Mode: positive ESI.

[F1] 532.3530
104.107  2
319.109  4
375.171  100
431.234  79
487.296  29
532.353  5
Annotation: Candidate ion formulas, none certain: C31H51NO4P+ (100% of fragment height). Mass differences fit C2H7N to 487.296. Observed at 747 s.

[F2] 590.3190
93.070  1
95.085  1
104.107  90 (C5H14NO+)
105.069  1
119.085  1
121.064  3
131.085  1
133.086  5
146.981  39 (C2H5NaO4P+)
147.080  1
165.091  2
176.991  2
247.205  4 (C17H27O+)
291.230  4
385.273  8 (C25H37O3+)
407.254  9
487.220  6 (C25H37NaO6P+)
531.246  100 (C27H41NaO7P+)
Annotation: Probably LPC 22:6, C30H50NO7P, as [M+Na]+. Observed at 760 s.

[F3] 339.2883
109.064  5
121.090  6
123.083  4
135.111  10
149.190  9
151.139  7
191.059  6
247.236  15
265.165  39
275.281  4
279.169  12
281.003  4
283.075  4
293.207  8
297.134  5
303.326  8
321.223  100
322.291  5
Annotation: The ion is C21H39O3+. This scan alone may not settle the call. Some main peaks are unassigned, so the spectrum may be mixed. Observed at 769 s.

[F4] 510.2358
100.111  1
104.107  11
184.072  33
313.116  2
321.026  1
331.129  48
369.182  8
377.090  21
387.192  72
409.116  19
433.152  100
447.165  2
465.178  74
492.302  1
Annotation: Candidate ion formulas, none certain: C31H32N3O4+ (87% of fragment height). Mass differences fit C2H7N to 465.178. By mass alone: 104.107 C5H14NO+. Observed at 778 s.

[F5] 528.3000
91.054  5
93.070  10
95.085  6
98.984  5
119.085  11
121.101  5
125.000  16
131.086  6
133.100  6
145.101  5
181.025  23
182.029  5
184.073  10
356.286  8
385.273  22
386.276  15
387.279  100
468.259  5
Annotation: Tentative composition C24H42N5O8+. The call may need more than this one scan. Observed at 780 s.

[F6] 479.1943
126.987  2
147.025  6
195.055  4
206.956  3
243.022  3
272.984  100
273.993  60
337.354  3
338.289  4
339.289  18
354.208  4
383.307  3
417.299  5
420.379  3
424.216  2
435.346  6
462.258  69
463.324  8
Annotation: Tentative composition C21H37O8P2+. This scan alone may not settle the call. Some main peaks are unassigned, so the spectrum may be mixed. Observed at 818 s.

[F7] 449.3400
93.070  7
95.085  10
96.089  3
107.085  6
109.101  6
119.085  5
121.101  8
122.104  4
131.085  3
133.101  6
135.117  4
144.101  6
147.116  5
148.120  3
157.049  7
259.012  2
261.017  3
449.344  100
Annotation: By mass alone: 147.116 C11H15+, 144.101 C7H14NO2+, 135.117 C10H15+, 133.101 C10H13+, 131.085 C10H11+, 121.101 C9H13+, 119.085 C9H11+, 109.101 C8H13+, 107.085 C8H11+, 95.085 C7H11+, 93.070 C7H9+. Observed at 830 s.

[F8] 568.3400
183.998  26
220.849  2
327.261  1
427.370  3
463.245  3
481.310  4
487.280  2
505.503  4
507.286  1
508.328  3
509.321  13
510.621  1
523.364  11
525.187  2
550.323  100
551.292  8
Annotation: The ion is C30H51NO7P+. This scan alone may not settle the call. Observed at 843 s.

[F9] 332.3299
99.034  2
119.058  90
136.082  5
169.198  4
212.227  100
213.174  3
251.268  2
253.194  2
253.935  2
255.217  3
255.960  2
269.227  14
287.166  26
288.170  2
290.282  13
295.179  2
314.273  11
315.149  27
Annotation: Tentative composition C23H42N+. Some main peaks are unassigned, so the spectrum may be mixed. Observed at 875 s.

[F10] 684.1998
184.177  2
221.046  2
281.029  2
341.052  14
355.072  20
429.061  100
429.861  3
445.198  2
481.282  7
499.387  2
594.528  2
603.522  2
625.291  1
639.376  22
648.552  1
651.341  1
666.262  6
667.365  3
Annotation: Reads as siloxane background ion. This scan alone may not settle the call. Observed at 878 s.

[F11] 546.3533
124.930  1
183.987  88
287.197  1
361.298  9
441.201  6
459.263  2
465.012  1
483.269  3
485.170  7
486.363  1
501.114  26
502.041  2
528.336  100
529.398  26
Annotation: Tentative composition C28H53NO7P+. This scan alone may not settle the call. Observed at 884 s.

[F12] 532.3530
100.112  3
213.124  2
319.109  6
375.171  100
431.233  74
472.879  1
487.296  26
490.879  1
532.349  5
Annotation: Candidate ion formulas, none certain: C31H51NO4P+ (93% of fragment height). Mass differences fit C2H7N to 487.296. Observed at 884 s.

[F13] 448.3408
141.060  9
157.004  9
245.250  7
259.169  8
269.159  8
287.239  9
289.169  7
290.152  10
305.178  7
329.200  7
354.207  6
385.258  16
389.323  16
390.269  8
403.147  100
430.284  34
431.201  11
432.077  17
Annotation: Tentative composition C27H46NO4+. Some main peaks are unassigned, so the spectrum may be mixed. Observed at 888 s.

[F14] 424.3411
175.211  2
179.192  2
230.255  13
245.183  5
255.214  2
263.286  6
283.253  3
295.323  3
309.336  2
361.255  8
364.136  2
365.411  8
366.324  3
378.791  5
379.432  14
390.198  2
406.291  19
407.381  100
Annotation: Tentative composition C25H46NO4+. This scan alone may not settle the call. Some main peaks are unassigned, so the spectrum may be mixed. Observed at 897 s.

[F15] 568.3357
104.107  63 (C5H14NO+)
146.981  11 (C2H5NaO4P+)
184.073  32
363.288  3
385.271  2
465.233  1
481.226  2
509.262  100 (C25H43NaO7P+)
550.330  2
568.335  7 (C28H52NNaO7P+ (precursor))
Annotation: C28H52NNaO7P+; most likely C28H52NO7P as [M+Na]+. No structure assigned. Observed at 914 s.

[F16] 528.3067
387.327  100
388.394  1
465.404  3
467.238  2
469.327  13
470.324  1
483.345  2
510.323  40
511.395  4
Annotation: The ion is C27H47NO7P+. This scan alone may not settle the call. Observed at 924 s.

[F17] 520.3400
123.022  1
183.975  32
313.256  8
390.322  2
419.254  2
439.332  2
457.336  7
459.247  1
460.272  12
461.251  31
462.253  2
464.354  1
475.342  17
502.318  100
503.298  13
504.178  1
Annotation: The ion is C26H51NO7P+. This scan alone may not settle the call. Some main peaks are unassigned, so the spectrum may be mixed. Observed at 947 s.

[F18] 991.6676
478.339  15
496.342  100 (C31H46NO4+)
497.090  5
510.376  7 (C29H52NO6+)
599.446  36 (C29H63N2O10+)
932.674  1
Annotation: The ion is C48H101N2O14P2+. This scan alone may not settle the call. Observed at 954 s.

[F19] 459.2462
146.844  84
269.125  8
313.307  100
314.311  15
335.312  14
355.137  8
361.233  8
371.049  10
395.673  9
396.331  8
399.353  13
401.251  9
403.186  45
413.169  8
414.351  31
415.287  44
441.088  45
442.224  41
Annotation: Tentative composition C21H41NaO7P+. This scan alone may not settle the call. Observed at 962 s.

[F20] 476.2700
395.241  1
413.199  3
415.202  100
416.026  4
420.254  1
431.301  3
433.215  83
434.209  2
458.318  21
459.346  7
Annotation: The ion is C21H44NNaO7P+. This scan alone may not settle the call. Some main peaks are unassigned, so the spectrum may be mixed. Observed at 990 s.

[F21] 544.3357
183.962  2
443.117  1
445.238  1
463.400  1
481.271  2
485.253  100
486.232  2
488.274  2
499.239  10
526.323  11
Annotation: The ion is C26H52NNaO7P+. This scan alone may not settle the call. Observed at 1010 s.

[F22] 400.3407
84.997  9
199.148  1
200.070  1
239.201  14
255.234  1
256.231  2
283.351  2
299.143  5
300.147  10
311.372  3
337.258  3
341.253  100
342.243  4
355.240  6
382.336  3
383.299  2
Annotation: The ion is C23H46NO4+. This scan alone may not settle the call. Observed at 1035 s.

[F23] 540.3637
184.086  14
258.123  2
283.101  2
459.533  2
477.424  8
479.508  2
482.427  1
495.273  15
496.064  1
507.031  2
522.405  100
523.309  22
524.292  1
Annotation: The ion is C26H55NO8P+. This scan alone may not settle the call. Some main peaks are unassigned, so the spectrum may be mixed. Observed at 1037 s.

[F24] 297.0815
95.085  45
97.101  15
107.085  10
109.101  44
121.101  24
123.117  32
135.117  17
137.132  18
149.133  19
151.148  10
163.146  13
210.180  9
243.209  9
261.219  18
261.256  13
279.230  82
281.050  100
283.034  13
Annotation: Reads as siloxane background ion. This scan alone may not settle the call. Observed at 1060 s.

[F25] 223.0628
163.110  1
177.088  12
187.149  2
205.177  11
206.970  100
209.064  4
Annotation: Reads as siloxane background ion. This scan alone may not settle the call. Observed at 1063 s.

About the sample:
Species: Mus musculus
Acquired on: LTQ Orbitrap Velos
Preparation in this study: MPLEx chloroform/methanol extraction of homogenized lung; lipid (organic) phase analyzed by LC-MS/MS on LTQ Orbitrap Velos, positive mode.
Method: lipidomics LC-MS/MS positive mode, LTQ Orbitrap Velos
Material: lung
Time: 2 days
Dataset: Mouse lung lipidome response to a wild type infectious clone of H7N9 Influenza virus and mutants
